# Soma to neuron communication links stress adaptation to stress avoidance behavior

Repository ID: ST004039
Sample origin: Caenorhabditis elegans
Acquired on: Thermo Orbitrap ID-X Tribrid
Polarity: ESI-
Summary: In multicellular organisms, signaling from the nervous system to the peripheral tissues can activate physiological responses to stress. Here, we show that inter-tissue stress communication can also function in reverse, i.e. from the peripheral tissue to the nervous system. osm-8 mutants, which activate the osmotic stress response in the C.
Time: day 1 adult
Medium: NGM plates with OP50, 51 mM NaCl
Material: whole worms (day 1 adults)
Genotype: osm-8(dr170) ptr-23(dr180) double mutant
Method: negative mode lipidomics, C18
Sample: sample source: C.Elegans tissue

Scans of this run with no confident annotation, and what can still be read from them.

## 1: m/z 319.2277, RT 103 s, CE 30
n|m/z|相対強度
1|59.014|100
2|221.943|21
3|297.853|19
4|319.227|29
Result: Ion C20H31O3-, likely [M-H]- of C20H32O3; structure open. The spectrum may be mixed.
Fragment ions: m/z 319.227 C20H31O3- (precursor) | m/z 59.014 C2H3O2-

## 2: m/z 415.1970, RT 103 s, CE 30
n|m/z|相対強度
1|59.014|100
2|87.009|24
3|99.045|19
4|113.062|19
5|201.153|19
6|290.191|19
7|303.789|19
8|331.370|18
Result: Ion formula probably C20H31O9-. The spectrum may be mixed.
Fragment ions: m/z 99.045 C5H7O2- | m/z 87.009 C3H3O3- | m/z 59.014 C2H3O2-

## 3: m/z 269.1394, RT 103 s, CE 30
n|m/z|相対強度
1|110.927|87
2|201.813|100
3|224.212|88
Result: Ion formula probably C14H21O5-. This scan alone may not settle the call. The spectrum may be mixed.

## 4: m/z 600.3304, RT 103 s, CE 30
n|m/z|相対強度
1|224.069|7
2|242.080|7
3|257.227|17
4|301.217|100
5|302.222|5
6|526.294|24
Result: Tentatively the lipid LPC 20:5 (C28H48NO7P, [M+CH3COO]-).
Fragment ions: m/z 526.294 C27H45NO7P- (loss of C3H6O2) | m/z 301.217 C20H29O2- | m/z 257.227 C19H29- | m/z 242.080 C7H17NO6P- | m/z 224.069 C7H15NO5P-

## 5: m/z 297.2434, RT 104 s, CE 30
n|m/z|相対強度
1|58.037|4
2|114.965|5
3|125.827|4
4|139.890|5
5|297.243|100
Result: Ion formula probably C18H33O3-. This scan alone may not settle the call.

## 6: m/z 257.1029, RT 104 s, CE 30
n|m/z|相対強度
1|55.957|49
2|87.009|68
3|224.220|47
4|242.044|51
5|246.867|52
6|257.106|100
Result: Ion formula probably C12H17O6-. The spectrum may be mixed.

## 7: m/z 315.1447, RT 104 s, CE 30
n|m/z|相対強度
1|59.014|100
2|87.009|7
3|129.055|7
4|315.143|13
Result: Ion formula probably C15H23O7-. The spectrum may be mixed.
Fragment ions: m/z 315.143 C15H23O7- (precursor) | m/z 129.055 C6H9O3- | m/z 87.009 C3H3O3- | m/z 59.014 C2H3O2-

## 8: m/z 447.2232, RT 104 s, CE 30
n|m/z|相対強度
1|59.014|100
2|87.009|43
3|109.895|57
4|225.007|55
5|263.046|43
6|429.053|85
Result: Ion formula probably C21H35O10-. Some main peaks are unassigned, so the spectrum may be mixed. The spectrum may be mixed.

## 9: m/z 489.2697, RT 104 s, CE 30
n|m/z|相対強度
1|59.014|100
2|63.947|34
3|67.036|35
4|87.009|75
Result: Ion formula probably C24H41O10-. This ion alone may not settle the call. The spectrum may be mixed.
Fragment ions: m/z 87.009 C3H3O3- | m/z 59.014 C2H3O2-

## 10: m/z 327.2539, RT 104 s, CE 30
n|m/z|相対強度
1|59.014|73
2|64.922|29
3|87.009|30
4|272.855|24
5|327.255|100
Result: Ion formula probably C19H35O4-. The spectrum may be mixed.
Fragment ions: m/z 327.255 C19H35O4- (precursor) | m/z 87.009 C3H3O3- | m/z 59.014 C2H3O2-

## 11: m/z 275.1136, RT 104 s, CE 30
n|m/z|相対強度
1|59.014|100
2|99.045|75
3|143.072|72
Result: The ion is C12H19O7-. This scan alone may not settle the call. The spectrum may be mixed.
Fragment ions: m/z 99.045 C5H7O2- | m/z 59.014 C2H3O2-

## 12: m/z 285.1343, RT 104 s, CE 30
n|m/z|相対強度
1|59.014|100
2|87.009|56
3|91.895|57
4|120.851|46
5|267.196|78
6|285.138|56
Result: The ion is C14H21O6-. This scan alone may not settle the call. The spectrum may be mixed.

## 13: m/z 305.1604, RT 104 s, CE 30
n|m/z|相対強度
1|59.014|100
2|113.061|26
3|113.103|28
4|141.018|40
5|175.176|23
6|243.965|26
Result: Ion formula probably C14H25O7-. This scan alone may not settle the call. The spectrum may be mixed.
Fragment ions: m/z 113.061 C6H9O2- | m/z 59.014 C2H3O2-

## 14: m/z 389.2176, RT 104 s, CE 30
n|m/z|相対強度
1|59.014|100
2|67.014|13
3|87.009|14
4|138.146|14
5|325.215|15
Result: Ion formula probably C19H33O8-. The spectrum may be mixed.
Fragment ions: m/z 87.009 C3H3O3- | m/z 59.014 C2H3O2-

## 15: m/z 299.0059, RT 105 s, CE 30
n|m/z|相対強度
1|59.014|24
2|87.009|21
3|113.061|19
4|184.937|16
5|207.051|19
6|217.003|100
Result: No formula scored well. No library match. The spectrum may be mixed.

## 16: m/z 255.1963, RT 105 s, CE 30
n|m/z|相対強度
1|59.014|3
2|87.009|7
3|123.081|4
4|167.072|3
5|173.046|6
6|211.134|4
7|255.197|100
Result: Ion formula probably C15H27O3-. The spectrum may be mixed.
Fragment ions: m/z 255.197 C15H27O3- (precursor) | m/z 211.134 C12H19O3- (loss of C3H8) | m/z 123.081 C8H11O- | m/z 87.009 C3H3O3- | m/z 59.014 C2H3O2-

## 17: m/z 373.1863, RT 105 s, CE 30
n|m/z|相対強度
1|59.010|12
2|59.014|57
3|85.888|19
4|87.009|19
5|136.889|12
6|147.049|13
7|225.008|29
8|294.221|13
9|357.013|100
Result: Ion formula probably C18H29O8-. This scan alone may not settle the call. Some main peaks are unassigned, so the spectrum may be mixed. The spectrum may be mixed.

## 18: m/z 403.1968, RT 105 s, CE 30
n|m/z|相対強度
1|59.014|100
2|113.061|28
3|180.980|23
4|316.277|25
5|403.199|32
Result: Ion formula probably C19H31O9-. The spectrum may be mixed.
Fragment ions: m/z 403.199 C19H31O9- (precursor) | m/z 113.061 C6H9O2- | m/z 59.014 C2H3O2-

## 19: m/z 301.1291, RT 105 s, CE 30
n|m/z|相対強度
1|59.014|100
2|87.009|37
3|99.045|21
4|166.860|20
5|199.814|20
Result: Ion formula probably C14H21O7-. The spectrum may be mixed.
Fragment ions: m/z 99.045 C5H7O2- | m/z 87.009 C3H3O3- | m/z 59.014 C2H3O2-

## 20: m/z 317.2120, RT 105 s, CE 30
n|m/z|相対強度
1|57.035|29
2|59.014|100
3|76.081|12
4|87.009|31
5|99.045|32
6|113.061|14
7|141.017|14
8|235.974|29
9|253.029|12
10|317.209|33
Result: Ion formula probably C20H29O3-. The spectrum may be mixed.
Fragment ions: m/z 317.209 C20H29O3- (precursor) | m/z 113.061 C6H9O2- | m/z 99.045 C5H7O2- | m/z 87.009 C3H3O3- | m/z 59.014 C2H3O2- | m/z 57.035 C3H5O-

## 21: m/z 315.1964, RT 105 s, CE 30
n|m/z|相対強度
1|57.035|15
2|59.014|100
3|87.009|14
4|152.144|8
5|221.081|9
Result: Ion C20H27O3-, likely [M-H]- of C20H28O3; structure open. The spectrum may be mixed.
Fragment ions: m/z 87.009 C3H3O3- | m/z 59.014 C2H3O2- | m/z 57.035 C3H5O-

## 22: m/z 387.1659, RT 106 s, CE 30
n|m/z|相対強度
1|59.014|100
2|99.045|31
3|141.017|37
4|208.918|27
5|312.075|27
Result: The ion is C18H27O9-. This scan alone may not settle the call. The spectrum may be mixed.
Fragment ions: m/z 99.045 C5H7O2- | m/z 59.014 C2H3O2-

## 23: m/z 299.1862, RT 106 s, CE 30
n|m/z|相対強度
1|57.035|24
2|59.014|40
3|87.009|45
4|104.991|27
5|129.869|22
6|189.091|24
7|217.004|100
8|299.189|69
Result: No formula scored well. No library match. The spectrum may be mixed.

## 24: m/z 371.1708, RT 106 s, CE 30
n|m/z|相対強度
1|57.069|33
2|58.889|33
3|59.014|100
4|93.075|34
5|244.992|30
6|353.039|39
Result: Ion formula probably C18H27O8-. This scan alone may not settle the call. Some main peaks are unassigned, so the spectrum may be mixed. The spectrum may be mixed.

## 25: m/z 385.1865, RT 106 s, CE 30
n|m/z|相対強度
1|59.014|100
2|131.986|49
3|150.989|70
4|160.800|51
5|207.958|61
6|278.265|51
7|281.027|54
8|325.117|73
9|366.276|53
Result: The ion is C19H29O8-. This scan alone may not settle the call. Some main peaks are unassigned, so the spectrum may be mixed. The spectrum may be mixed.

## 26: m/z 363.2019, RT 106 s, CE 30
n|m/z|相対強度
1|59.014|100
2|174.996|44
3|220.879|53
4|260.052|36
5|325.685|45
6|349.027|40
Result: The ion is C17H31O8-. This scan alone may not settle the call. Some main peaks are unassigned, so the spectrum may be mixed. The spectrum may be mixed.

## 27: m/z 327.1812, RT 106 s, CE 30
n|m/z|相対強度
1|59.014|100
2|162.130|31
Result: The ion is C17H27O6-. This scan alone may not settle the call. The spectrum may be mixed.
Fragment ions: m/z 59.014 C2H3O2-

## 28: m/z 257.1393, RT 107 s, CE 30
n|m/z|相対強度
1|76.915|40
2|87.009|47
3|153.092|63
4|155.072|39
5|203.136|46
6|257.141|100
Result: Ion formula probably C13H21O5-. The spectrum may be mixed.
Fragment ions: m/z 257.141 C13H21O5- (precursor) | m/z 155.072 C8H11O3- | m/z 153.092 C9H13O2- | m/z 87.009 C3H3O3-

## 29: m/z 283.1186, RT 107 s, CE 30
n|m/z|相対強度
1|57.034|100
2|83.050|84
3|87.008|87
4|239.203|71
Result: Ion formula probably C14H19O6-. The spectrum may be mixed.
Ranked candidates for C14H20O6 [M-H]-: Citrinoviric acid, CC=CCCC(=O)CCC1(C)OC(C)(C(=O)O)OC1=O 0.18 | other 0.82
Fragment ions: m/z 87.008 C3H3O3- | m/z 83.050 C5H7O- | m/z 57.034 C3H5O-

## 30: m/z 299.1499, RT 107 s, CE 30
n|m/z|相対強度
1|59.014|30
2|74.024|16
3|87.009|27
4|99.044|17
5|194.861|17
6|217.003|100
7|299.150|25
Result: Ion formula probably C15H23O6-. This ion alone may not settle the call. The spectrum may be mixed.

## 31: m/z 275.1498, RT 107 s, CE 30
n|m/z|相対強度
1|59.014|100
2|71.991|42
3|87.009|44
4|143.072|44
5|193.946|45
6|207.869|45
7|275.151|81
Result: Ion formula probably C13H23O6-. The spectrum may be mixed.
Fragment ions: m/z 275.151 C13H23O6- (precursor) | m/z 143.072 C7H11O3- | m/z 87.009 C3H3O3- | m/z 59.014 C2H3O2-

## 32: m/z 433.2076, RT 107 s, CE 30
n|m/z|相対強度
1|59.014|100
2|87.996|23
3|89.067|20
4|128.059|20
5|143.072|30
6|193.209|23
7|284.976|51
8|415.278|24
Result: Ion formula probably C20H33O10-. This scan alone may not settle the call. The spectrum may be mixed.
Fragment ions: m/z 143.072 C7H11O3- | m/z 59.014 C2H3O2-

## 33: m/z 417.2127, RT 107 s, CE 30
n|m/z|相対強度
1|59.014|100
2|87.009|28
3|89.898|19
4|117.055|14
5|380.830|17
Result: Ion formula probably C20H33O9-.
Fragment ions: m/z 87.009 C3H3O3- | m/z 59.014 C2H3O2-

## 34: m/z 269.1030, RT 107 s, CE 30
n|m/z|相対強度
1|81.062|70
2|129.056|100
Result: Ion formula probably C13H17O6-. This ion alone may not settle the call. The spectrum may be mixed.
Fragment ions: m/z 129.056 C6H9O3-
